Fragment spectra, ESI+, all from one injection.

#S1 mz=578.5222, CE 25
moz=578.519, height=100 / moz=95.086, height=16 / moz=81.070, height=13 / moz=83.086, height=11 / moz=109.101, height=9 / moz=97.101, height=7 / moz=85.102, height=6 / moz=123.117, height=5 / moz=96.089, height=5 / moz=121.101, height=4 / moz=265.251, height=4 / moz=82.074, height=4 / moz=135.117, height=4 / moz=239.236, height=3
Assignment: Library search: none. No formula scored well. Fragments with one fitting formula: 135.117 C10H15+, 123.117 C9H15+, 121.101 C9H13+, 109.101 C8H13+, 97.101 C7H13+, 95.086 C7H11+, 85.102 C6H13+, 83.086 C6H11+, 81.070 C6H9+. tR 16.2 min.

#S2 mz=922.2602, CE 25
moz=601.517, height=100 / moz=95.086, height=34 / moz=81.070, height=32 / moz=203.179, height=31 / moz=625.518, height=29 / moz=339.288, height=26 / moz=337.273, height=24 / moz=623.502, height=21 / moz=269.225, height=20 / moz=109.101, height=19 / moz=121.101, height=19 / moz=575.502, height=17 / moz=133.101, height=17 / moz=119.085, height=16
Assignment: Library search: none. No formula scored well. Fragments with one fitting formula: 133.101 C10H13+, 121.101 C9H13+, 119.085 C9H11+, 109.101 C8H13+, 95.086 C7H11+, 81.070 C6H9+. The spectrum may be mixed. tR 16.1 min.

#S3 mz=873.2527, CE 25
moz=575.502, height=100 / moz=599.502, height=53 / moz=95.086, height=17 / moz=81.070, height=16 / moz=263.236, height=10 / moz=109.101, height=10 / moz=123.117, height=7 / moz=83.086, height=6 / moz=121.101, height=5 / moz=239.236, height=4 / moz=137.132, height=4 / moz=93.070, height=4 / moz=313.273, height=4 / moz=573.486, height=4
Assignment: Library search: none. No formula scored well. Fragments with one fitting formula: 123.117 C9H15+, 121.101 C9H13+, 109.101 C8H13+, 95.086 C7H11+, 83.086 C6H11+, 81.070 C6H9+. tR 16.2 min.

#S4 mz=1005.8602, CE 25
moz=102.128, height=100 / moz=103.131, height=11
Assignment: Best ion formula, uncertain: C65H114NO6+. The selected precursor is its M+1 isotope peak. Confidence 0.71. tR 15.9 min.

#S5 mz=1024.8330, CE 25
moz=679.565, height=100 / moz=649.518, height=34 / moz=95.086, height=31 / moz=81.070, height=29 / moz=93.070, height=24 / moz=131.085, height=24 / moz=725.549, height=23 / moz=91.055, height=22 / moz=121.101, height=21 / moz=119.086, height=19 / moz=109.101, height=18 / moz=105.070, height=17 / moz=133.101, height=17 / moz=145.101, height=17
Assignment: Best ion formula, uncertain: C67H110NO6+. tR 16.2 min.
Annotated peaks: m/z 81.070 C6H9+ | m/z 91.055 C7H7+ | m/z 93.070 C7H9+ | m/z 95.086 C7H11+ | m/z 105.070 C8H9+ | m/z 109.101 C8H13+ | m/z 119.086 C9H11+ | m/z 121.101 C9H13+ | m/z 131.085 C10H11+ | m/z 133.101 C10H13+ | m/z 145.101 C11H13+ | m/z 649.518 C43H69O4+ | m/z 679.565 C45H75O4+ | m/z 725.549 C49H73O4+

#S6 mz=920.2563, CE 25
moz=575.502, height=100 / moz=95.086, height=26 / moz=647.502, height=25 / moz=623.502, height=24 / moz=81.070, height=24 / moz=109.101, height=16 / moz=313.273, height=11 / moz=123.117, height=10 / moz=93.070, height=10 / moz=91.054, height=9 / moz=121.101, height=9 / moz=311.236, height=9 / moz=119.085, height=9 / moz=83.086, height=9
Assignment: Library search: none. No formula scored well. Fragments with one fitting formula: 123.117 C9H15+, 121.101 C9H13+, 119.085 C9H11+, 109.101 C8H13+, 95.086 C7H11+, 93.070 C7H9+, 91.054 C7H7+, 83.086 C6H11+, 81.070 C6H9+. tR 16.0 min.

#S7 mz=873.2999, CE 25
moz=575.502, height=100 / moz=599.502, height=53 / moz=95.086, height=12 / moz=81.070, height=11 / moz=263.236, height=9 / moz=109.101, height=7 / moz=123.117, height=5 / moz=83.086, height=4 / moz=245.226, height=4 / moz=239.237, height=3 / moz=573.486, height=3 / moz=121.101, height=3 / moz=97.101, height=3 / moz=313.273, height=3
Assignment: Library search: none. No formula scored well. Fragments with one fitting formula: 109.101 C8H13+, 95.086 C7H11+, 81.070 C6H9+. The spectrum may be mixed. tR 16.2 min.

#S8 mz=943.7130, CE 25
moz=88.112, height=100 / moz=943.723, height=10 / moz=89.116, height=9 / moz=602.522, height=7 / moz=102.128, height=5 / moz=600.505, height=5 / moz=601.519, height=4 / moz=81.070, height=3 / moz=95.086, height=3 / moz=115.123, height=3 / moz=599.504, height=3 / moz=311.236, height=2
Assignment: Ion formula C59H100KO6+; adduct and structure open. This ion alone may not settle the call. Some main peaks are unassigned, so the spectrum may be mixed. tR 16.2 min.

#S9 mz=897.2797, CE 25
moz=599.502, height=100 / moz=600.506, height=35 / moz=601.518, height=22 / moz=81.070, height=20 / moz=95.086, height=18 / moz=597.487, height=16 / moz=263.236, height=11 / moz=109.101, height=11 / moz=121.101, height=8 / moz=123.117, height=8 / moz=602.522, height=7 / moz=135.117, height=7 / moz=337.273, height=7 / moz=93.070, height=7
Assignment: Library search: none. No formula scored well. Fragments with one fitting formula: 135.117 C10H15+, 123.117 C9H15+, 121.101 C9H13+, 109.101 C8H13+, 95.086 C7H11+, 93.070 C7H9+, 81.070 C6H9+. The spectrum may be mixed. tR 16.0 min.

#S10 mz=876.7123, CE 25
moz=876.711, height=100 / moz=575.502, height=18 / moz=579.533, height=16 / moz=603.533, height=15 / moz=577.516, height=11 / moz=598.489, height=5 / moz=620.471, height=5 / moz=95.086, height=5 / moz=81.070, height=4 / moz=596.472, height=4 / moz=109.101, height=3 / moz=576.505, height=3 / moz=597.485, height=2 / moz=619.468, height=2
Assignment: Best ion formula, uncertain: C55H96NaO6+. tR 16.0 min.

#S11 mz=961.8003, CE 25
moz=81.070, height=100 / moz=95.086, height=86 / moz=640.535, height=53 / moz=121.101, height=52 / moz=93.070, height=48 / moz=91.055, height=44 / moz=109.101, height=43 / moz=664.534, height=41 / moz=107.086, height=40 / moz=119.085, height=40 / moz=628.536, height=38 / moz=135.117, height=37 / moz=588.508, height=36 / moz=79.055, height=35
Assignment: Best ion formula, uncertain: C62H106NO6+. tR 16.0 min.

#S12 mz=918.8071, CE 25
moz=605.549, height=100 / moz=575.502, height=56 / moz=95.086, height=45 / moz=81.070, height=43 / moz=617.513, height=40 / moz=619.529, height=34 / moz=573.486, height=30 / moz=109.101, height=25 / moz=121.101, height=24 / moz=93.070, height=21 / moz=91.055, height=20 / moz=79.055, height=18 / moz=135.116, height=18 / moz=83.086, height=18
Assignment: Ion C57H108NO7+, likely [M+NH4]+ of C57H104O7; structure open. Confidence 0.73. The spectrum may be mixed. tR 15.9 min.
Annotated peaks: m/z 79.055 C6H7+ | m/z 81.070 C6H9+ | m/z 83.086 C6H11+ | m/z 91.055 C7H7+ | m/z 93.070 C7H9+ | m/z 95.086 C7H11+ | m/z 109.101 C8H13+ | m/z 121.101 C9H13+ | m/z 135.116 C10H15+ | m/z 573.486 C37H65O4+ | m/z 575.502 C37H67O4+ | m/z 605.549 C39H73O4+ | m/z 617.513 C39H69O5+ | m/z 619.529 C39H71O5+

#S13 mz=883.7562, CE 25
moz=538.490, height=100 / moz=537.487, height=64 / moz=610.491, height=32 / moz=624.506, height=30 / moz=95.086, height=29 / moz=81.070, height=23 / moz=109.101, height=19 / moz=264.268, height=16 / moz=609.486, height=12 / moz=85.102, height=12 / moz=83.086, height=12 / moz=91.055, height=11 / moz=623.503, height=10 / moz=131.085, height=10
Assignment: Ion formula C56H100NO6+; adduct and structure open. Likely class: Glycerolipids. The selected precursor is its M+1 isotope peak. Confidence 0.96. tR 16.1 min.

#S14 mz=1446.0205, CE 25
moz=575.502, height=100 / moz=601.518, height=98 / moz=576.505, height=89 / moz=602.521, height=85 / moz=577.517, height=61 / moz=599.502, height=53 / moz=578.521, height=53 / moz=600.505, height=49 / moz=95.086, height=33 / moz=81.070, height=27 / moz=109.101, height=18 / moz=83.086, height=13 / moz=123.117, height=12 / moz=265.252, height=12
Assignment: Ion formula C79H148NO17P2+; adduct and structure open. The selected precursor is its M+1 isotope peak. tR 15.8 min.

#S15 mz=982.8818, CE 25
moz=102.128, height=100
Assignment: Best ion formula, uncertain: C63H116NO6+. This scan alone may not settle the call. Confidence 0.80. tR 16.2 min.

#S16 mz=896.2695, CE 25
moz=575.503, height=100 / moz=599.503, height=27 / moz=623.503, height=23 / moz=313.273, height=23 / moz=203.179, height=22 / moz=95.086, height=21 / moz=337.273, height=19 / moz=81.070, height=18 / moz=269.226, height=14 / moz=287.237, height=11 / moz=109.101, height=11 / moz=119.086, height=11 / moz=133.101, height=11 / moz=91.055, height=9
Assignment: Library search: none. No formula scored well. Fragments with one fitting formula: 133.101 C10H13+, 119.086 C9H11+, 109.101 C8H13+, 95.086 C7H11+, 91.055 C7H7+, 81.070 C6H9+. The spectrum may be mixed. tR 16.1 min.

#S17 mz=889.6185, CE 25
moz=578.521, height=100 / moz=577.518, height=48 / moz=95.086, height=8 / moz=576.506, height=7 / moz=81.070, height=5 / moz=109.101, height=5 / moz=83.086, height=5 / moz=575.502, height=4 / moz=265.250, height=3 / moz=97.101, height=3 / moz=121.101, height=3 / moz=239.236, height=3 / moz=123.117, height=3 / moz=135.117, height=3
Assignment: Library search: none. No formula scored well. Fragments with one fitting formula: 109.101 C8H13+, 95.086 C7H11+, 81.070 C6H9+. tR 15.9 min.

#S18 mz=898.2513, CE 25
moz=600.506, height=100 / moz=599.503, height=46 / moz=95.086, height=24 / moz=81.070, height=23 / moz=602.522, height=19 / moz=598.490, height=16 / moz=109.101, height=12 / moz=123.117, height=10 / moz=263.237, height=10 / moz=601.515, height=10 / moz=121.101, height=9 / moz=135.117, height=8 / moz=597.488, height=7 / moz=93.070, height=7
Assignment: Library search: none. No formula scored well. Fragments with one fitting formula: 135.117 C10H15+, 123.117 C9H15+, 121.101 C9H13+, 109.101 C8H13+, 95.086 C7H11+, 93.070 C7H9+, 81.070 C6H9+. The spectrum may be mixed. tR 15.9 min.

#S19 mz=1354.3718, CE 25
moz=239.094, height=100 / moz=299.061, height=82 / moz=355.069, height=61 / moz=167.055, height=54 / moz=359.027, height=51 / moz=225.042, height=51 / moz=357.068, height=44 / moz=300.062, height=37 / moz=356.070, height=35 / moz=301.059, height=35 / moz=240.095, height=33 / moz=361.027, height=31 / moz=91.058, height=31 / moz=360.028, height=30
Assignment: Reads as siloxane background ion. Confidence 0.95. tR 16.2 min.

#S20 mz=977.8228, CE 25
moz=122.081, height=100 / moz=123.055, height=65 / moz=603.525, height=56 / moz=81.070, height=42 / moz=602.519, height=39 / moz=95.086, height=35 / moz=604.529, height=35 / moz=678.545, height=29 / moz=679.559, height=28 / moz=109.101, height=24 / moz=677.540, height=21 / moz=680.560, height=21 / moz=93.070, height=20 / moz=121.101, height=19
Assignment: Best ion formula, uncertain: C62H109N2O6+. This ion alone may not settle the call. Confidence 0.60. tR 16.2 min.
Annotated peaks: m/z 81.070 C6H9+ | m/z 93.070 C7H9+ | m/z 95.086 C7H11+ | m/z 109.101 C8H13+ | m/z 121.101 C9H13+ | m/z 122.081 C4H12NO3+ | m/z 123.055 C6H7N2O+ | m/z 602.519 C41H66N2O+• | m/z 603.525 C41H67N2O+ | m/z 604.529 C38H70NO4+ | m/z 677.540 C44H71NO4+• | m/z 678.545 C44H72NO4+ | m/z 680.560 C44H74NO4+

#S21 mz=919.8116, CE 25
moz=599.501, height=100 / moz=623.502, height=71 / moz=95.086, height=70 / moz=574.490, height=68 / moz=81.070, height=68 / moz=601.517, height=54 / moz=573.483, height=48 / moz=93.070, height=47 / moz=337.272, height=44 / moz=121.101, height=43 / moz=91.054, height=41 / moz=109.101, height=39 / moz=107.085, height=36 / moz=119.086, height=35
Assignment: Best ion formula, uncertain: C57H108NO7+. The selected precursor is its M+1 isotope peak. Confidence 0.79. The spectrum may be mixed. tR 15.8 min.

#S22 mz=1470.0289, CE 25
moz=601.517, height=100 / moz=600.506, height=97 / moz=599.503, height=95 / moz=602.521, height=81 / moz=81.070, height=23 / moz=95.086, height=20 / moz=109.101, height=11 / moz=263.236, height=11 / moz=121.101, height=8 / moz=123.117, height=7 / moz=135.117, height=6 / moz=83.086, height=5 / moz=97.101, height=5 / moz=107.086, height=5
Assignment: Best ion formula, uncertain: C81H148NO17P2+. The selected precursor is its M+1 isotope peak. tR 16.2 min.

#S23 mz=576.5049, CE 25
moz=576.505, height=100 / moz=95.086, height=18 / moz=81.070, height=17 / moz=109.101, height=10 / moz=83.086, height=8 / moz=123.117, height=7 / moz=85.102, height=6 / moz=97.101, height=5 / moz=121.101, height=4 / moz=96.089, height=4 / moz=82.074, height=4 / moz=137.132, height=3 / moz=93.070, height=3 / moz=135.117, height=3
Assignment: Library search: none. No formula scored well. Fragments with one fitting formula: 137.132 C10H17+, 135.117 C10H15+, 123.117 C9H15+, 121.101 C9H13+, 109.101 C8H13+, 97.101 C7H13+, 95.086 C7H11+, 93.070 C7H9+, 85.102 C6H13+, 83.086 C6H11+, 81.070 C6H9+. tR 15.9 min.

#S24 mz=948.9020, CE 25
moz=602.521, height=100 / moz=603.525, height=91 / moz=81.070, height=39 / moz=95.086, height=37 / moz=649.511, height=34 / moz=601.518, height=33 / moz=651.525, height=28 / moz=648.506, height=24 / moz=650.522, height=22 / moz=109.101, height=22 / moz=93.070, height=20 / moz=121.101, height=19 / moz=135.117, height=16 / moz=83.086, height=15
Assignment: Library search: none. No formula scored well. Fragments with one fitting formula: 135.117 C10H15+, 121.101 C9H13+, 109.101 C8H13+, 95.086 C7H11+, 93.070 C7H9+, 83.086 C6H11+, 81.070 C6H9+. The spectrum may be mixed. tR 16.0 min.

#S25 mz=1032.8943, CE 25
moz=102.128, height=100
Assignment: Best ion formula, uncertain: C67H118NO6+. This scan alone may not settle the call. Confidence 0.90. tR 16.1 min.

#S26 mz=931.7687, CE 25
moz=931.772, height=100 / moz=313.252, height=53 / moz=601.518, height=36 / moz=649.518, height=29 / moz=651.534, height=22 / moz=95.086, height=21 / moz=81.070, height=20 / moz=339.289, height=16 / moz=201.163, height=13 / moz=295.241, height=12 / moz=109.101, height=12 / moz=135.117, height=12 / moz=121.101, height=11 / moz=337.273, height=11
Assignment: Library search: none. No formula scored well. Fragments with one fitting formula: 135.117 C10H15+, 121.101 C9H13+, 109.101 C8H13+, 95.086 C7H11+, 81.070 C6H9+. tR 16.1 min.

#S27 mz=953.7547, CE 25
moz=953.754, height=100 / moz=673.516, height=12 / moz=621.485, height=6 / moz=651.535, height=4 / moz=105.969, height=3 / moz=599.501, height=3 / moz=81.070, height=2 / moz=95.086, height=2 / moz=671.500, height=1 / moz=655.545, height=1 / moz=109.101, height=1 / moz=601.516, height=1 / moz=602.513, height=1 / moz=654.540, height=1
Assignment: Ion C61H102NaO6+, likely [M+Na]+ of C61H102O6; structure open. Likely class: Glycerolipids. This scan alone may not settle the call. Confidence 0.90. tR 16.1 min.
Annotated peaks: m/z 81.070 C6H9+ | m/z 95.086 C7H11+ | m/z 109.101 C8H13+ | m/z 599.501 C37H68NaO4+ | m/z 601.516 C37H70NaO4+ | m/z 621.485 C39H66NaO4+ | m/z 671.500 C43H68NaO4+ | m/z 673.516 C43H70NaO4+ | m/z 953.754 C61H102NaO6+ (precursor)

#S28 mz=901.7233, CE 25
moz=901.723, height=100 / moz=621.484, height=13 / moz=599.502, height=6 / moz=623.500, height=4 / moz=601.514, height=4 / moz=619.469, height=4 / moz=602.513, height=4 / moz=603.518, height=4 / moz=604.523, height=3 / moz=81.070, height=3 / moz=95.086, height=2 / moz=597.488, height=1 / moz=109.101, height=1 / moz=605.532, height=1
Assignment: Ion C57H98NaO6+, likely [M+Na]+ of C57H98O6; structure open. Likely class: Glycerolipids. Confidence 0.96. tR 16.0 min.
Annotated peaks: m/z 81.070 C6H9+ | m/z 95.086 C7H11+ | m/z 109.101 C8H13+ | m/z 604.523 C42H68O2+• | m/z 605.532 C42H69O2+ | m/z 619.469 C39H64NaO4+ | m/z 621.484 C39H66NaO4+ | m/z 623.500 C39H68NaO4+ | m/z 901.723 C57H98NaO6+ (precursor)

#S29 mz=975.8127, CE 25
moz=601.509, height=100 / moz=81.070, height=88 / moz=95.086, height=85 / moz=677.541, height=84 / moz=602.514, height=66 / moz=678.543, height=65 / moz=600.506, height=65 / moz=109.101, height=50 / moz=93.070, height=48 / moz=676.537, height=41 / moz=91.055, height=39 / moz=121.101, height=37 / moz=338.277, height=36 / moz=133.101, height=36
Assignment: Best ion formula, uncertain: C62H107N2O6+. This ion alone may not settle the call. Confidence 0.54. tR 15.9 min.
Annotated peaks: m/z 81.070 C6H9+ | m/z 91.055 C7H7+ | m/z 93.070 C7H9+ | m/z 95.086 C7H11+ | m/z 109.101 C8H13+ | m/z 121.101 C9H13+ | m/z 133.101 C10H13+ | m/z 601.509 C41H65N2O+ | m/z 602.514 C38H68NO4+ | m/z 676.537 C40H72N2O6+• | m/z 677.541 C44H71NO4+•

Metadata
Organism: Mus musculus
MS platform: Thermo Q Exactive Plus Orbitrap
Method: positive mode, reversed phase C18
Material: liver
Treatment: 24 h fasting, no NAC
Genotype: wild type
Run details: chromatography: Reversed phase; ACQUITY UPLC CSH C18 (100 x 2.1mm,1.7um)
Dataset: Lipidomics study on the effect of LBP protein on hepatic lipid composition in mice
